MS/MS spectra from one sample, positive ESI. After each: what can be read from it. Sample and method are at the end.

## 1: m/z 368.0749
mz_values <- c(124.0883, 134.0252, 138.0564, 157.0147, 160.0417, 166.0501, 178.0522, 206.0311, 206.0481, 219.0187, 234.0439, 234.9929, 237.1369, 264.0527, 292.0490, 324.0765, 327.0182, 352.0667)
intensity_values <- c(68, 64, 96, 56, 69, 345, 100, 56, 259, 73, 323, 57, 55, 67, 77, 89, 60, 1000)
Composition C14H19KNO8+; not identified further. This ion alone may not settle the call. Some main peaks are unassigned, so the spectrum may be mixed. Eluted at 1.2 min.

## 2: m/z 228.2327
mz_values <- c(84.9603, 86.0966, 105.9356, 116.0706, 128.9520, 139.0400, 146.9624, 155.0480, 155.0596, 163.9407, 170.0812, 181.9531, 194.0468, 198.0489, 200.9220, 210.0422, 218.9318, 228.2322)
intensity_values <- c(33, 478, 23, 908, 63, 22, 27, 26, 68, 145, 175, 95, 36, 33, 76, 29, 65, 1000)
Likely inorganic or metal-containing ion. A better scan would help confirm this. Confidence 0.78. Eluted at 1.0 min.

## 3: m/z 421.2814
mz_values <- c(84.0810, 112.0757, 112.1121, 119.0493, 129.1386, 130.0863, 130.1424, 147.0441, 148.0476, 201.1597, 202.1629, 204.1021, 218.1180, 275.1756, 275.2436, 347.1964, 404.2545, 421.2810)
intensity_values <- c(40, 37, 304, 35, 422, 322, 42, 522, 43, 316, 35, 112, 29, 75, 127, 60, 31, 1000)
Likely formula C22H36N4O4 ([M+H]+, ion C22H37N4O4+). Confidence 0.89. Eluted at 1.3 min.
Peaks:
  421.2810 = precursor
  404.2545 = C22H34N3O4+ (NH3 lost)
  347.1964 = C19H27N2O4+ (C3H10N2 lost)
  275.2436 = C13H31N4O2+
  275.1756 = C16H23N2O2+
  218.1180 = C13H16NO2+
  204.1021 = C12H14NO2+
  201.1597 = C10H21N2O2+
  147.0441 = C9H7O2+
  130.0863 = C6H12NO2+
  129.1386 = C7H17N2+
  119.0493 = C8H7O+
  112.1121 = C7H14N+
  112.0757 = C6H10NO+
  84.0810 = C5H10N+

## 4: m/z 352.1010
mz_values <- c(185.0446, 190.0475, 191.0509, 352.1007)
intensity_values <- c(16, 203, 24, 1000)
Likely formula C14H19NO8 ([M+Na]+, ion C14H19NNaO8+). Confidence 0.71. Eluted at 1.2 min.
Peaks:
  352.1007 = precursor
  190.0475 = C8H9NNaO3+
  185.0446 = C8H9O5+
Structure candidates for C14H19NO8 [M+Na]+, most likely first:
  Lithospermoside, N#CC=C1C=CC(O)C(O)C1OC1OC(CO)C(O)C(O)C1O: 0.10
  not listed: 0.90

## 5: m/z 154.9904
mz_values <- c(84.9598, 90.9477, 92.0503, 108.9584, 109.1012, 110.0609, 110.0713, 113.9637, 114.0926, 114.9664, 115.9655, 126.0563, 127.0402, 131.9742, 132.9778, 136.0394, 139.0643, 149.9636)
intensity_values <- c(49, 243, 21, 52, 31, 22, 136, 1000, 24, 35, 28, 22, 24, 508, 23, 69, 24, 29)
Likely inorganic or metal-containing ion. Confidence 0.80. Eluted at 1.0 min.

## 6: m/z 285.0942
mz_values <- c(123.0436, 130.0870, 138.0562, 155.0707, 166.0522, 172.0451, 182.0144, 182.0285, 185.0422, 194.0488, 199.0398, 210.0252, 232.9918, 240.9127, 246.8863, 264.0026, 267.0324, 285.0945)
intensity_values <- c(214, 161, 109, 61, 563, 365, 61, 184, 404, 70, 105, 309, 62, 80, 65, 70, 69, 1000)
Composition C11H18NaO7+; not identified further. A better scan would help confirm this. Some main peaks are unassigned, so the spectrum may be mixed. Eluted at 1.2 min.

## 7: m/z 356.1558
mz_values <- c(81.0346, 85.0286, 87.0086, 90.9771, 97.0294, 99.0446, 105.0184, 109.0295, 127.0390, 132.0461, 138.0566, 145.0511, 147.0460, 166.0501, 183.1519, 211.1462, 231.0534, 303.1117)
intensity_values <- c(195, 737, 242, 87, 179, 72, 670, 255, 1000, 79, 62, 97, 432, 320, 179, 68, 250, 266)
Tentative composition C13H26NO10+. This ion alone may not settle the call. Confidence 0.78. Eluted at 1.0 min.
Peaks:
  166.0501 = C8H8NO3+
  127.0390 = C6H7O3+
  105.0184 = C3H5O4+
  99.0446 = C5H7O2+
  97.0294 = C5H5O2+
  87.0086 = C3H3O3+
  85.0286 = C4H5O2+

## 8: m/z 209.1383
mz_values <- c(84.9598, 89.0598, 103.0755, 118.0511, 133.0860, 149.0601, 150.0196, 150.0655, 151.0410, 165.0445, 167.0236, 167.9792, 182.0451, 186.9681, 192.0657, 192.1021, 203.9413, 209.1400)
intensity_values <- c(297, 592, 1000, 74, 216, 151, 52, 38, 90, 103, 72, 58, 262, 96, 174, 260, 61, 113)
Tentatively COCCOCCOCCOCCO (C9H20O5, [M+H]+). Likely class: Organooxygen compounds. Confidence 0.68. Eluted at 1.3 min.
Peaks:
  209.1400 = precursor
  133.0860 = C6H13O3+ (C3H8O2 lost)
  103.0755 = C5H11O2+
  89.0598 = C4H9O2+
Structure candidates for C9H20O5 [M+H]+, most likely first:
  COCCOCCOCCOCCO: 0.68
  not listed: 0.32

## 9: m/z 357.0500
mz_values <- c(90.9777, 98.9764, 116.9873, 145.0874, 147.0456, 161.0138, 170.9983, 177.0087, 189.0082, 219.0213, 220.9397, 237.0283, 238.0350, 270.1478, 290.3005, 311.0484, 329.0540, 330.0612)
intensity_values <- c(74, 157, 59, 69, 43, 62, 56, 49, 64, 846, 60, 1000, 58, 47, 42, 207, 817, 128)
Losses from the precursor: CO to 329.0540. Tentative formulas, best first: C12H13N4O7S+ 0.59. If right, neutral C12H12N4O7S, [M+H]+. Assuming C12H13N4O7S+: peaks explained: 329.0540 C11H13N4O6S+, 238.0350 C10H8NO6+, 237.0283 C5H9N4O5S+, 219.0213 C10H7N2O2S+, 189.0082 C4H5N4O3S+. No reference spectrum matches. Eluted at 1.3 min.

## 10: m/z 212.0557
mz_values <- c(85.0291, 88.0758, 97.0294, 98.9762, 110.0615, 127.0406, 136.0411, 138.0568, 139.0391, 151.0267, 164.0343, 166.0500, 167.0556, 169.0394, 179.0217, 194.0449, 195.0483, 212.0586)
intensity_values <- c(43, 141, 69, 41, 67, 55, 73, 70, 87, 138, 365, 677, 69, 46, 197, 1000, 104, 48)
[M+H]+ of C9H9NO5, probably DIMBOA, COc1ccc2c(c1)OC(O)C(=O)N2O. Likely class: Benzoxazines. Confidence 0.78. Eluted at 1.1 min.
Peaks:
  194.0449 = C9H8NO4+ (H2O lost)
  179.0217 = C8H5NO4+•
  166.0500 = C8H8NO3+ (CH2O2 lost)
  164.0343 = C8H6NO3+ (CH4O2 lost)
  151.0267 = C7H5NO3+•
  139.0391 = C7H7O3+ (C2H3NO2 lost)
  97.0294 = C5H5O2+
  85.0291 = C4H5O2+
Structure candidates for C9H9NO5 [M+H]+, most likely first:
  DIMBOA, COc1ccc2c(c1)OC(O)C(=O)N2O: 0.78
  not listed: 0.22

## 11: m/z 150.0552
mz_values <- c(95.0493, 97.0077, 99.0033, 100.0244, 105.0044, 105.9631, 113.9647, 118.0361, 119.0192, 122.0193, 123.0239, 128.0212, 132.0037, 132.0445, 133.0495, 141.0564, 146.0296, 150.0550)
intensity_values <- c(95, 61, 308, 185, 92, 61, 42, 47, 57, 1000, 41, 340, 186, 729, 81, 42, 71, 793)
Tentative composition C8H8NO2+. May be an in-source fragment. Eluted at 1.0 min.

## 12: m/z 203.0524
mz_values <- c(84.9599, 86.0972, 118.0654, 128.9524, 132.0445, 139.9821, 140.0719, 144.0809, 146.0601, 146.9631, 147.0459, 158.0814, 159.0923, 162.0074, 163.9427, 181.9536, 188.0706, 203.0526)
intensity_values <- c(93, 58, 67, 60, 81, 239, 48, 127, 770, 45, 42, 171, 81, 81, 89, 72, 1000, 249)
Reads as calcium adduct ion (CaC6H15N2OS+). Confidence 0.60. Eluted at 1.0 min.

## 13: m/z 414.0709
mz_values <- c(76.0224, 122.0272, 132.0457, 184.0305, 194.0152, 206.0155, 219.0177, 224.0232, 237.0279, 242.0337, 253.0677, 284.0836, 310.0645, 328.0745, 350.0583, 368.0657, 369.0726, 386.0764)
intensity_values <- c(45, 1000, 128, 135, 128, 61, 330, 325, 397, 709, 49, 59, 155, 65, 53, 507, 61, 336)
Losses from the precursor: CO to 386.0764, CH2O2 to 368.0657. No confident formula. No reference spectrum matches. Eluted at 1.2 min.

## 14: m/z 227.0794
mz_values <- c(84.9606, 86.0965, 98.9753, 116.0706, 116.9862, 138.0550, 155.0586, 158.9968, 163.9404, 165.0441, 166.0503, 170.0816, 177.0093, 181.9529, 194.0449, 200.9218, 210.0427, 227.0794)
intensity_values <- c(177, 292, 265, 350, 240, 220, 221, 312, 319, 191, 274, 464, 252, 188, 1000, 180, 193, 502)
Composition C11H12N2NaO2+; not identified further. This ion alone may not settle the call. Eluted at 1.1 min.

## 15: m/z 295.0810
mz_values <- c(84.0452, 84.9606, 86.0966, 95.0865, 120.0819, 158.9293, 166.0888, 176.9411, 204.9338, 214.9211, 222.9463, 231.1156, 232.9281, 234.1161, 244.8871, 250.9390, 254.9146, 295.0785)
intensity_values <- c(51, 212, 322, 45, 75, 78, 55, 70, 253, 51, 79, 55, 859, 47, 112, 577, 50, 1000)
Likely inorganic or metal-containing ion. Confidence 0.80. Eluted at 1.2 min.

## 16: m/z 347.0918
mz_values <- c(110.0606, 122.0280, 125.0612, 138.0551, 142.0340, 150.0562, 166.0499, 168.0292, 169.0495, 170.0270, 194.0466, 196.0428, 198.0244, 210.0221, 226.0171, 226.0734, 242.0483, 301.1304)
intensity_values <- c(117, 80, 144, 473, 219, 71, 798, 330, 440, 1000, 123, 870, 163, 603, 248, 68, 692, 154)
Likely formula C13H18N2O7S ([M+H]+, ion C13H19N2O7S+). A better scan would help confirm this. Confidence 0.77. Eluted at 1.0 min.
Peaks:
  242.0483 = C10H12NO4S+
  226.0734 = C7H16NO5S+
  226.0171 = C9H8NO4S+
  210.0221 = C9H8NO3S+
  198.0244 = C11H6N2S+•
  196.0428 = C9H10NO2S+
  170.0270 = C7H8NO2S+
  169.0495 = C8H9O4+
  168.0292 = C7H6NO4+
  166.0499 = C8H8NO3+
  142.0340 = C2H8NO6+
  138.0551 = C7H8NO2+
  122.0280 = C3H8NO2S+
  110.0606 = C6H8NO+

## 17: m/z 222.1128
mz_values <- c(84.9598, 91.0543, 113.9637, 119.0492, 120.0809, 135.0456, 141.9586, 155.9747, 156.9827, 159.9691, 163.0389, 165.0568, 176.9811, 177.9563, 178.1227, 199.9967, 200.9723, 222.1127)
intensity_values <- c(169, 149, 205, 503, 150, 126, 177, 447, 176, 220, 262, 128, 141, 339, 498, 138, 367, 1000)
Composition C12H16NO3+; not identified further. Eluted at 0.9 min.

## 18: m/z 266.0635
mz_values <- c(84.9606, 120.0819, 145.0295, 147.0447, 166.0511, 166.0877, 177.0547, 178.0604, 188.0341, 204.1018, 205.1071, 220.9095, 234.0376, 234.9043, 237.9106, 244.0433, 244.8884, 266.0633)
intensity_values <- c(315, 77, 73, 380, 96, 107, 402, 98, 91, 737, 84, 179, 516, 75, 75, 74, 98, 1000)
Losses from the precursor: CH4O to 234.0376. No confident formula. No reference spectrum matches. Eluted at 1.1 min.

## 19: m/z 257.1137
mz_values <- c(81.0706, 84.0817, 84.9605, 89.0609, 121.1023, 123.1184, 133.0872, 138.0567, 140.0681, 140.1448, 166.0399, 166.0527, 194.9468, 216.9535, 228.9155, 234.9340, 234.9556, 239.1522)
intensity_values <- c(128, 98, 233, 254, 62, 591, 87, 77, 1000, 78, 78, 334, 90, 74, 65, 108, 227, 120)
Tentative composition C11H17N2O5+. A better scan would help confirm this. Some main peaks are unassigned, so the spectrum may be mixed. Eluted at 1.0 min.

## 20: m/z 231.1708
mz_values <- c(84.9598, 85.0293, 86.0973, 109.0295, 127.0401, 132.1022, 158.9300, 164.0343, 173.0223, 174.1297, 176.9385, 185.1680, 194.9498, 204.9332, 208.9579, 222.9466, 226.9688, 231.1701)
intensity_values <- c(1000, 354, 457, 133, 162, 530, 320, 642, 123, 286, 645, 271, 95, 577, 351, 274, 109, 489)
Likely formula C11H22N2O3 ([M+H]+, ion C11H23N2O3+). Some main peaks are unassigned, so the spectrum may be mixed. Eluted at 1.2 min.

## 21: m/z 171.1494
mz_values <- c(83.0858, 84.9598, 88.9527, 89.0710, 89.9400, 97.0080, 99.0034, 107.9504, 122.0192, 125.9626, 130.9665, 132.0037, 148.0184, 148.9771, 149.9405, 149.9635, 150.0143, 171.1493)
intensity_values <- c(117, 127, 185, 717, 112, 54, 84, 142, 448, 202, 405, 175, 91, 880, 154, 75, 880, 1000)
Tentative composition C9H19N2O+. A better scan would help confirm this. Some main peaks are unassigned, so the spectrum may be mixed. Eluted at 1.2 min.

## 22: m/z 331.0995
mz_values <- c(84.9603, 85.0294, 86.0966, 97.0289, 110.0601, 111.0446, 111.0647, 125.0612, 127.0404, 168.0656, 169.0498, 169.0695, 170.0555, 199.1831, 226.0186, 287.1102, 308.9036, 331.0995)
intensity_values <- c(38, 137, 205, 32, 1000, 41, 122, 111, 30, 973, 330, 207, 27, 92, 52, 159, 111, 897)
Losses from the precursor: CO2 to 287.1102. Small ions: 86.0966 C5H12N+, 85.0294 C4H5O2+. Often a marker: 86.0966 (leucine or isoleucine immonium); isomers are possible. No confident formula. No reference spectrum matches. Eluted at 1.1 min.

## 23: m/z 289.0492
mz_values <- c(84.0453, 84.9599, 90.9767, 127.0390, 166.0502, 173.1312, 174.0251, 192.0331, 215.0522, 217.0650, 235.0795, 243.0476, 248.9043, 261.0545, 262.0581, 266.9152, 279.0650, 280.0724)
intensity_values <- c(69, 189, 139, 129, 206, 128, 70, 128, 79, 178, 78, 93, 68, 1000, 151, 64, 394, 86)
Reads as iron adduct ion (FeC12H18O3Na+). A better scan would help confirm this. Confidence 0.63. Eluted at 1.1 min.

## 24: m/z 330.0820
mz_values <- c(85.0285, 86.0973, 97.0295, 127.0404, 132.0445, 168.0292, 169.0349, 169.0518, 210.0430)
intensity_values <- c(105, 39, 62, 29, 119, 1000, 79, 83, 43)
Tentative composition C13H16NO9+. Confidence 0.65. Eluted at 1.0 min.
Peaks:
  168.0292 = C7H6NO4+
  132.0445 = C8H6NO+
  85.0285 = C4H5O2+

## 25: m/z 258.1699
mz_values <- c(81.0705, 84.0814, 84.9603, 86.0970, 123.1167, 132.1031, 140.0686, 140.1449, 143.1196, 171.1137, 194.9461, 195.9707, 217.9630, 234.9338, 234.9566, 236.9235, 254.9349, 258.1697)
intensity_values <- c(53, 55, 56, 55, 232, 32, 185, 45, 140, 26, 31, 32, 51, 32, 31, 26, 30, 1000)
Composition C13H24NO4+; not identified further. A better scan would help confirm this. Eluted at 1.0 min.

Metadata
Organism or sample type: Zea mays
MS platform: Q-Exactive
Preparation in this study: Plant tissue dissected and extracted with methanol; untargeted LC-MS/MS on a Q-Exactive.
Run details: material: corn plant tissue; extract: methanol; treatment: untreated control
Dataset: Corn-Bacillus Interaction V
